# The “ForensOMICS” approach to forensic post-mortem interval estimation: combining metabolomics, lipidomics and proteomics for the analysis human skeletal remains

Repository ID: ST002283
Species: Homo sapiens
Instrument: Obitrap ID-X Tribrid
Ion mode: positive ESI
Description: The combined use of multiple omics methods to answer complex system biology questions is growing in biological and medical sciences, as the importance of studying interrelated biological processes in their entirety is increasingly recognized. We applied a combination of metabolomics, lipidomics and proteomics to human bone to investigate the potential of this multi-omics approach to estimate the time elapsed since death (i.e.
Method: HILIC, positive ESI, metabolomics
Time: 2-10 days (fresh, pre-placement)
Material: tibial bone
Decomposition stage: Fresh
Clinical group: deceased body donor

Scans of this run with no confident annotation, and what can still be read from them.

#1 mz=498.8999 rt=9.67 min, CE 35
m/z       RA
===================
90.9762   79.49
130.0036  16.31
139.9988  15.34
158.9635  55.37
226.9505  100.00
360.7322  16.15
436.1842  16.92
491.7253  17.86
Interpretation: Probably not a sample metabolite as such: salt cluster ion, C7H3O10F6Na6+.

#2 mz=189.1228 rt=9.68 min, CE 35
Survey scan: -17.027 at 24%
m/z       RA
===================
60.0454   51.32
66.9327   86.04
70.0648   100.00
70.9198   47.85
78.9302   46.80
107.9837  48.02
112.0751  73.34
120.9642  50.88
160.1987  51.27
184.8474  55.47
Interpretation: Composition C8H17N2O3+; not identified further. Some main peaks are unassigned, so the spectrum may be mixed.

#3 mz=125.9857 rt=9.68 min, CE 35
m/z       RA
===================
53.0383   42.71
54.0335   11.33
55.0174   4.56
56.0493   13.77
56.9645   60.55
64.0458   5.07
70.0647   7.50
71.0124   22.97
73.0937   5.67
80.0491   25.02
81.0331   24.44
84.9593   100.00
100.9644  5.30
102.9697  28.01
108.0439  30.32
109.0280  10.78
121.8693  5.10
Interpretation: No annotation. The spectrum may be mixed.

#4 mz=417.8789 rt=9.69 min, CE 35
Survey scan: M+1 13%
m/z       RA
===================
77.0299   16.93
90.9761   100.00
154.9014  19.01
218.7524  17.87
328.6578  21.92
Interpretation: Reads as inorganic or metal-containing ion.

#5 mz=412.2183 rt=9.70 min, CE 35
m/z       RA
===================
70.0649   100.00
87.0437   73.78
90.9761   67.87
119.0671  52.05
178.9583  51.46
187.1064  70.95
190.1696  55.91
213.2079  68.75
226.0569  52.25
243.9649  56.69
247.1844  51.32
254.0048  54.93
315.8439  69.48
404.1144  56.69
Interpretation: Ion formula probably C18H30N5O6+. A better scan would help confirm this. Some main peaks are unassigned, so the spectrum may be mixed. The spectrum may be mixed.

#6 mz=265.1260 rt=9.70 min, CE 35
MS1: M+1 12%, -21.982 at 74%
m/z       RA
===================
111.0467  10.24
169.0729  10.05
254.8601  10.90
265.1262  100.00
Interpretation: Ion formula probably C10H18N4NaO3+. A better scan would help confirm this.

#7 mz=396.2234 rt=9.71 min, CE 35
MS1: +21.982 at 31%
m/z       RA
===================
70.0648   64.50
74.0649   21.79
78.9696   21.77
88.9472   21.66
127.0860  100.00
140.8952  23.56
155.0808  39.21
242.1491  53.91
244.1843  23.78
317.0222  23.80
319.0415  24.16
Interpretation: Likely formula C18H29N5O5 ([M+H]+, ion C18H30N5O5+). Likely class: Carboxylic acids and derivatives. A better scan would help confirm this.
Chance of each structure for C18H29N5O5 [M+H]+: 0.12 NCC(=O)N1CCCC1C(=O)N1CC(O)CC1C(=O)NCC(=O)N1CCCC1 (in silico) | 0.88 not listed
Assigned peaks: 242.1491 = C11H20N3O3+ (C7H10N2O2 lost) | 155.0808 = C7H11N2O2+ | 127.0860 = C6H11N2O+ | 70.0648 = C4H8N+

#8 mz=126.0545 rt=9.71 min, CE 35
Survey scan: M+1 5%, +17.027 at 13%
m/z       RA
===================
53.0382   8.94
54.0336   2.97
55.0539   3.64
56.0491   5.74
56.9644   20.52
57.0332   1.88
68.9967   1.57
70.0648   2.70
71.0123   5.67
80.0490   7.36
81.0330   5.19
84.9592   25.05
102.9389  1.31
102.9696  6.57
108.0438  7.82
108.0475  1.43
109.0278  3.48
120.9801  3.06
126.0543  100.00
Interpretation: Composition C6H8NO2+; not identified further. May be an in-source fragment.

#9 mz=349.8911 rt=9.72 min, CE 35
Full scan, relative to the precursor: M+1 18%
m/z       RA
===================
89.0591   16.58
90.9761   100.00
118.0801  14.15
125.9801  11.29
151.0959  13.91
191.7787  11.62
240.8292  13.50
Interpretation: Not annotated.

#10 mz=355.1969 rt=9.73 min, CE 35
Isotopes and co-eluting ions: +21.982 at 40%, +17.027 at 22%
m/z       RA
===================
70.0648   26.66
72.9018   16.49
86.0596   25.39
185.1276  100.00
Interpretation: Likely formula C16H26N4O5 ([M+H]+, ion C16H27N4O5+). Likely class: Carboxylic acids and derivatives. A better scan would help confirm this.
Chance of each structure for C16H26N4O5 [M+H]+: 0.10 O=C(NCC(=O)N1CCCC1C(=O)N1CCOCC1)C1CC(O)CN1 (in silico) | 0.90 not listed
Assigned peaks: 185.1276 = C9H17N2O2+ (C7H10N2O3 lost) | 86.0596 = C4H8NO+ | 70.0648 = C4H8N+

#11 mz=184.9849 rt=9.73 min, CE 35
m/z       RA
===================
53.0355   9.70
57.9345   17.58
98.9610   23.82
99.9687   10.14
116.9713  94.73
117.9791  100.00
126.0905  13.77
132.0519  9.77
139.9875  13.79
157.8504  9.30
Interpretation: Reads as inorganic or metal-containing ion.

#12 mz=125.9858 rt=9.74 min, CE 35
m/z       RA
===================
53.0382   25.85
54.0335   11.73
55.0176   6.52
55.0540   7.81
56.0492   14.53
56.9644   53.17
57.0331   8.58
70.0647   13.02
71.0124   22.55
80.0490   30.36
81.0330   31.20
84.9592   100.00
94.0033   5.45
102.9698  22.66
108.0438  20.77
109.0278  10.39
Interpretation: Unknown. The spectrum may be mixed.

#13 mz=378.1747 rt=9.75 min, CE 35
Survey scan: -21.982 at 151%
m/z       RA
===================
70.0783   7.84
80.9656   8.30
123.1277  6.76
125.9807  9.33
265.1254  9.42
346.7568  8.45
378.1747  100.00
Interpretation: Likely formula C15H25N5O5 ([M+Na]+, ion C15H25N5NaO5+). Likely class: Carboxylic acids and derivatives. Another ion of the same compound would help confirm this.
Assigned peaks: 378.1747 = precursor | 265.1254 = C10H18N4NaO3+ (C5H7NO2 lost) | 125.9807 = C4NO4+

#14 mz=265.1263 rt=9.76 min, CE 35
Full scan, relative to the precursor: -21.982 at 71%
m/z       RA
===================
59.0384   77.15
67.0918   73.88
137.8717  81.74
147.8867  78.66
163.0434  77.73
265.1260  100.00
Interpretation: Ion formula probably C10H18N4NaO3+. A better scan would help confirm this. Some main peaks are unassigned, so the spectrum may be mixed.

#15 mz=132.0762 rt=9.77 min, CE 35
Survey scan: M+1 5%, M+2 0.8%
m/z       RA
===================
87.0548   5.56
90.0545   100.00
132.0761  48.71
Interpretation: Likely Creatine, CN(CC(=O)O)C(=N)N (C4H9N3O2, [M+H]+). Likely class: Carboxylic acids and derivatives.
Chance of each structure for C4H9N3O2 [M+H]+: 0.86 Creatine, CN(CC(=O)O)C(=N)N | 0.14 not listed
Assigned peaks: 132.0761 = precursor | 90.0545 = C3H8NO2+ (CH2N2 lost) | 87.0548 = C3H7N2O+ (CH3NO lost)

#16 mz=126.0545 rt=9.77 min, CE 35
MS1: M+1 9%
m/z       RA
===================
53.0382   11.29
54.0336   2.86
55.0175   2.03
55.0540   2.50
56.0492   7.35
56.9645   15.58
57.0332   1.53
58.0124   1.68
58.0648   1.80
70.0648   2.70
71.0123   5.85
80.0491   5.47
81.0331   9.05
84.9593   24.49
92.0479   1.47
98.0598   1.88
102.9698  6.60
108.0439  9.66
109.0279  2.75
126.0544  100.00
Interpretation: Composition C6H8NO2+; not identified further. May be an in-source fragment.
Assigned peaks: 126.0544 = precursor | 109.0279 = C6H5O2+ (NH3 lost) | 108.0439 = C6H6NO+ (H2O lost) | 98.0598 = C5H8NO+ (CO lost) | 81.0331 = C5H5O+ (CH3NO lost) | 80.0491 = C5H6N+ (CH2O2 lost) | 71.0123 = C3H3O2+ (C3H5N lost) | 70.0648 = C4H8N+ (C2O2 lost) | 57.0332 = C3H5O+ (C3H3NO lost) | 56.0492 = C3H6N+ (C3H2O2 lost) | 55.0540 = C4H7+ (C2HNO2 lost) | 55.0175 = C3H3O+ (C3H5NO lost) | 54.0336 = C3H4N+ (C3H4O2 lost) | 53.0382 = C4H5+ (C2H3NO2 lost)

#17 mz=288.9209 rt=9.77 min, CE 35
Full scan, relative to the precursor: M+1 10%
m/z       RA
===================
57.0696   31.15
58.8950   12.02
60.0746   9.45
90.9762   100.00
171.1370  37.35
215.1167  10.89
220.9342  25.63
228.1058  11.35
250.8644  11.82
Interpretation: No confident match or formula.

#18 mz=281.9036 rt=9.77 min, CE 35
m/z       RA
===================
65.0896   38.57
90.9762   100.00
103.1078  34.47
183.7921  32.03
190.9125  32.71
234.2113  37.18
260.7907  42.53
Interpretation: Reads as inorganic or metal-containing ion.

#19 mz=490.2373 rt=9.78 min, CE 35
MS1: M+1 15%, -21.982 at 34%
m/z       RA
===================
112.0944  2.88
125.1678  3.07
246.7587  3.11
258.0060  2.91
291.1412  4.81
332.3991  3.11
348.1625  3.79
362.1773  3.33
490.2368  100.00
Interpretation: Ion formula probably C20H33N7NaO6+. Another ion of the same compound would help confirm this.
Assigned peaks: 490.2368 = precursor | 348.1625 = C14H23N5NaO4+ (C6H10N2O2 lost) | 291.1412 = C12H20N4NaO3+ (C8H13N3O3 lost)
